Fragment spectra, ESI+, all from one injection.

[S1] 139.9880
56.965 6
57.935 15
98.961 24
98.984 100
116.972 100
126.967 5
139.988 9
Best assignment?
Reads as inorganic or metal-containing ion. Retention 564 s.

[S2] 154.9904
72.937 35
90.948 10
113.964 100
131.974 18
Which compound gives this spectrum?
Reads as inorganic or metal-containing ion. Retention 565 s.

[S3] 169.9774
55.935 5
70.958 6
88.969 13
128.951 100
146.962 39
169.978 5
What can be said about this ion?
Reads as inorganic or metal-containing ion. Retention 565 s.

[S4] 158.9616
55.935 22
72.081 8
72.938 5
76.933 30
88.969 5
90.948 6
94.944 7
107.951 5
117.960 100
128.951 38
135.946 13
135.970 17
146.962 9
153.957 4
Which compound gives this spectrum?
Reads as inorganic or metal-containing ion. Retention 567 s.

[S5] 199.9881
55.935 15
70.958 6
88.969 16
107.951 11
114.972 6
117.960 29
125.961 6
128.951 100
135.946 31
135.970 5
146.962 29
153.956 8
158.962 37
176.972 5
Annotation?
Reads as inorganic or metal-containing ion. Retention 568 s.

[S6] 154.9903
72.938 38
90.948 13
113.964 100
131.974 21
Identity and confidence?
Reads as inorganic or metal-containing ion. Retention 570 s.

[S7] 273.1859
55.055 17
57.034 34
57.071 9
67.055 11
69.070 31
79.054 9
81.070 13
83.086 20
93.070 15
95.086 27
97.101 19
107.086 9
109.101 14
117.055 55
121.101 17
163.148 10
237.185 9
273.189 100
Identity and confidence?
Fragments with one fitting formula: 163.148 C12H19+, 121.101 C9H13+, 109.101 C8H13+, 107.086 C8H11+, 97.101 C7H13+, 95.086 C7H11+, 93.070 C7H9+, 83.086 C6H11+, 81.070 C6H9+, 79.054 C6H7+, 69.070 C5H9+, 67.055 C5H7+, 57.034 C3H5O+. Formula: undetermined. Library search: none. Retention 572 s.

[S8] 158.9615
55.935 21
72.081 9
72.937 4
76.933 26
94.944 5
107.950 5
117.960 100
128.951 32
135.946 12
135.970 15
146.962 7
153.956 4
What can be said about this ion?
Reads as inorganic or metal-containing ion. Retention 572 s.

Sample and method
Acquired on: Q Exactive
Study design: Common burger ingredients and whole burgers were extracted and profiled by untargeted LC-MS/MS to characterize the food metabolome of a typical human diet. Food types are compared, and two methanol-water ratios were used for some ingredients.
Sample: extract: methanol-water 1:1; material: Cheese; method: reverse phase C18, positive ESI, Q Exactive
Project: Burger ingredients common human diet
MassIVE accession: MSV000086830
